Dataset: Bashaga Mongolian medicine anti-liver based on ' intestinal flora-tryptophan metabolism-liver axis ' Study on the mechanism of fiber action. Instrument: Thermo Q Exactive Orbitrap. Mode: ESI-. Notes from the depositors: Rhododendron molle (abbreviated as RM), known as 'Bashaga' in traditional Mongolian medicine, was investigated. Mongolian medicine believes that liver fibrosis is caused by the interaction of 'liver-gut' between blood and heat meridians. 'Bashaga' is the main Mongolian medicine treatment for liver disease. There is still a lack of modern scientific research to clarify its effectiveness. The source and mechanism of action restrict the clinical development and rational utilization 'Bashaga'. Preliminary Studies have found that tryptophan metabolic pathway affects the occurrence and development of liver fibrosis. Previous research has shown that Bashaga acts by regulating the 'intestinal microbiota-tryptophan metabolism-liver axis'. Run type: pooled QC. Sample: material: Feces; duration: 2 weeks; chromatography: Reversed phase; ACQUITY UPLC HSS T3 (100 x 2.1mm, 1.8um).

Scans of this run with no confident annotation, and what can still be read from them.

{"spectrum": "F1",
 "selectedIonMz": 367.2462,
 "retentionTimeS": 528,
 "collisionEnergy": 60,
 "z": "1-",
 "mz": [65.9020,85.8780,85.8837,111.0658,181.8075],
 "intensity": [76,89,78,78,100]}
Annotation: Tentative composition C19H36NaO5-. Another ion of the same compound would help confirm this. Much of the strong signal is not assigned to this ion.

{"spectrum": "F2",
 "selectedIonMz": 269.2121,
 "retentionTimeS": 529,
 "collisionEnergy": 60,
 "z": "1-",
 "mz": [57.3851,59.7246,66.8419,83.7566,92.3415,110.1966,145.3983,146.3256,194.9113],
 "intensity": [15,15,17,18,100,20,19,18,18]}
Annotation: Tentative composition C16H29O3-. A better scan would help confirm this. Much of the strong signal is not assigned to this ion.

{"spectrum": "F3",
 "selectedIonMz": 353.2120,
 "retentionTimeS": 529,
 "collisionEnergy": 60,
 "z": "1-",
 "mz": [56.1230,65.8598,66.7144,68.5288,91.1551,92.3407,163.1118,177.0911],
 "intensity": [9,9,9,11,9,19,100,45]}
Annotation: Tentative composition C23H29O3-. A better scan would help confirm this.

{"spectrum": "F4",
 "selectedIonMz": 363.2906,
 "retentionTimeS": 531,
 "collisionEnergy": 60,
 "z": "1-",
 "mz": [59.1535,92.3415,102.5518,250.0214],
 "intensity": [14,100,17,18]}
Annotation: Tentative composition C23H39O3-. A better scan would help confirm this. Much of the strong signal is not assigned to this ion.

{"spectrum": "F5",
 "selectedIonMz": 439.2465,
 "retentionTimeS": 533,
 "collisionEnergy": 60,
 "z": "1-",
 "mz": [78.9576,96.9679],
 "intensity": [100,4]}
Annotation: Tentative composition C20H40O8P-. A better scan would help confirm this.

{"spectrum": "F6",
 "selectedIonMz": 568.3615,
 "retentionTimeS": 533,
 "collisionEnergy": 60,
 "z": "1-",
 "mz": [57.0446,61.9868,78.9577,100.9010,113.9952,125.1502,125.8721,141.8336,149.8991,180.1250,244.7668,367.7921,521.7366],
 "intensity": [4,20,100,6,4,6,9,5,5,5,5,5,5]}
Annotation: Tentative composition C27H55NO9P-. A better scan would help confirm this.

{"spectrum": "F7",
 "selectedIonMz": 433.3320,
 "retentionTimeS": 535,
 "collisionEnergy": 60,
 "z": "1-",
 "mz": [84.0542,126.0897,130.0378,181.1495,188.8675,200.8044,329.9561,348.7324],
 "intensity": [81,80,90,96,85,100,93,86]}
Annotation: Tentative composition C27H45O4-. Another ion of the same compound would help confirm this. Much of the strong signal is not assigned to this ion.

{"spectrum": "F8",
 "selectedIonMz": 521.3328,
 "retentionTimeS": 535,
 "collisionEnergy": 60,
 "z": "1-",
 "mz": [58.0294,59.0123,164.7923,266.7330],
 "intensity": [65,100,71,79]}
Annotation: Tentative composition C26H49O10-. Much of the strong signal is not assigned to this ion.
